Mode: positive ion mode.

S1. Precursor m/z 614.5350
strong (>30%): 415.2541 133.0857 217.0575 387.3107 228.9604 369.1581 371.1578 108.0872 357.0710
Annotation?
Composition C36H72NO6+; not identified further. A better scan would help confirm this. Some main peaks are unassigned, so the spectrum may be mixed. Retention 5.3 min. Energy setting: 23.

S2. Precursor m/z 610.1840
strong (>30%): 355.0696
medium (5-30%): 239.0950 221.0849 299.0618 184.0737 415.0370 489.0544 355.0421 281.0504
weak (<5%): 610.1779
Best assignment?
Likely siloxane background ion. Estimated probability 0.95. Retention 5.3 min. Energy setting: 23.

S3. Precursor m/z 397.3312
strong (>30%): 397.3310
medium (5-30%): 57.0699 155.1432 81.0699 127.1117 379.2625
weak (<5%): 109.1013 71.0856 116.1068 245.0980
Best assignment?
Tentative composition C24H45O4+. Retention 5.2 min. Energy setting: 23.
Peak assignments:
  397.3310 precursor
  155.1432 C10H19O+
  127.1117 C8H15O+
  109.1013 C8H13+
  81.0699 C6H9+
  71.0856 C5H11+
  57.0699 C4H9+

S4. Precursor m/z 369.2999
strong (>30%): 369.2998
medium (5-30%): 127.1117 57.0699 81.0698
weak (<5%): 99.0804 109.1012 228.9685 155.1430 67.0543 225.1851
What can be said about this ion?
Tentative composition C22H41O4+. Retention 5.3 min. Energy setting: 23.
Peak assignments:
  369.2998 precursor
  225.1851 C14H25O2+ loss of C8H16O2
  155.1430 C10H19O+
  127.1117 C8H15O+
  109.1012 C8H13+
  99.0804 C6H11O+
  81.0698 C6H9+
  67.0543 C5H7+
  57.0699 C4H9+

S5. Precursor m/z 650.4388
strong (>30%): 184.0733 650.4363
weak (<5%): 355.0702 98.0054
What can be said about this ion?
A weak lead: PC 25:1;O, C33H64NO9P, [M+H]+. Estimated probability 0.52. Retention 5.4 min. Energy setting: 23.
Peak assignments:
  650.4363 precursor
  184.0733 C5H15NO4P+

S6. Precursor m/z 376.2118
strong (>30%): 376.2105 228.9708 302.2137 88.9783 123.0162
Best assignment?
Tentative composition C21H30NO5+. This ion alone may not settle the call. Retention 5.4 min. Energy setting: 23.

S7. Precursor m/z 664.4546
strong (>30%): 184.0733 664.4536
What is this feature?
Tentative composition C34H67NO9P+. Estimated probability 0.52. Retention 5.3 min. Energy setting: 23.
Peak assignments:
  664.4536 precursor
  184.0733 C5H15NO4P+

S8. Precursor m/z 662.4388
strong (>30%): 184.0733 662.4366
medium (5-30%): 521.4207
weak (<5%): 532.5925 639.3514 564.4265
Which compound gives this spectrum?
Tentative composition C34H65NO9P+. Class: Glycerophospholipids. Estimated probability 0.72. Retention 5.3 min. Energy setting: 23.
Peak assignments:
  662.4366 precursor
  521.4207 C32H57O5+ loss of C2H8NO4P
  184.0733 C5H15NO4P+

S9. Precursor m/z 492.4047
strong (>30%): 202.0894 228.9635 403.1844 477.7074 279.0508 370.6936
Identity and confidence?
Tentative composition C30H54NO4+. A better scan would help confirm this. Some main peaks are unassigned, so the spectrum may be mixed. Retention 5.3 min. Energy setting: 23.

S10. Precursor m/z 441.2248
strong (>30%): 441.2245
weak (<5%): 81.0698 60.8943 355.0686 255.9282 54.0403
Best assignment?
Tentative composition C24H34NaO6+. This ion alone may not settle the call. Retention 5.3 min. Energy setting: 23.

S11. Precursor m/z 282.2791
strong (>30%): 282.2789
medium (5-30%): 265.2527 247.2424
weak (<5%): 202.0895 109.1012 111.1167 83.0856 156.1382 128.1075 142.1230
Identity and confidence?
A weak lead: FA 18:1 amide, C18H35NO, [M+H]+. Estimated probability 0.56. Retention 5.4 min. Energy setting: 23.
Peak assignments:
  282.2789 precursor
  265.2527 C18H33O+ loss of NH3
  247.2424 C18H31+ loss of H2O + NH3
  156.1382 C9H18NO+ loss of C9H18
  142.1230 C8H16NO+ loss of C10H20
  128.1075 C7H14NO+ loss of C11H22
  111.1167 C8H15+ loss of C10H21NO
  109.1012 C8H13+ loss of C10H23NO
  83.0856 C6H11+ loss of C12H25NO

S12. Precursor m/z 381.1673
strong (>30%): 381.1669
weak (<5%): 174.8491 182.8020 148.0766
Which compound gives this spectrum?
Tentative composition C21H26NaO5+. This ion alone may not settle the call. The spectrum may be mixed. Retention 5.3 min. Energy setting: 23.

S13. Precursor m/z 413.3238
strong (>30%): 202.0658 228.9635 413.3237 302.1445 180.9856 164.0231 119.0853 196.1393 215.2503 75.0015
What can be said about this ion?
Composition C22H46NaO5+; not identified further. This ion alone may not settle the call. Some main peaks are unassigned, so the spectrum may be mixed. Retention 5.3 min. Energy setting: 23.

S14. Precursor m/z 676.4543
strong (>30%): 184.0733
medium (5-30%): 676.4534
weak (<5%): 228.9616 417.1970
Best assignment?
Tentative composition C35H67NO9P+. Class: Glycerophospholipids. Estimated probability 0.82. Retention 5.4 min. Energy setting: 23.
Peak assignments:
  676.4534 precursor
  184.0733 C5H15NO4P+

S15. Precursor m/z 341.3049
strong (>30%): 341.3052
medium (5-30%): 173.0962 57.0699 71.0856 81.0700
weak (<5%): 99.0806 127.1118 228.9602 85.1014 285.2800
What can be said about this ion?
Composition C21H41O3+; not identified further. Estimated probability 0.96. Retention 5.3 min. Energy setting: 23.
Peak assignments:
  341.3052 precursor
  127.1118 C8H15O+
  99.0806 C6H11O+
  85.1014 C6H13+
  81.0700 C6H9+
  71.0856 C5H11+
  57.0699 C4H9+

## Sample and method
Organism: Homo sapiens
MS platform: Thermo Orbitrap Exploris 240
Preparation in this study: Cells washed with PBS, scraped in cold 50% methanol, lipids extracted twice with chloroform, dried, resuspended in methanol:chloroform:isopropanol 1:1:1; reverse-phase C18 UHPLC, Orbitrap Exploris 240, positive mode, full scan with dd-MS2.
Strain: HFF-hTERT fibroblasts
Treatment: mock infection
Material: cultured fibroblast cells
Time: 48 hours post infection
Study: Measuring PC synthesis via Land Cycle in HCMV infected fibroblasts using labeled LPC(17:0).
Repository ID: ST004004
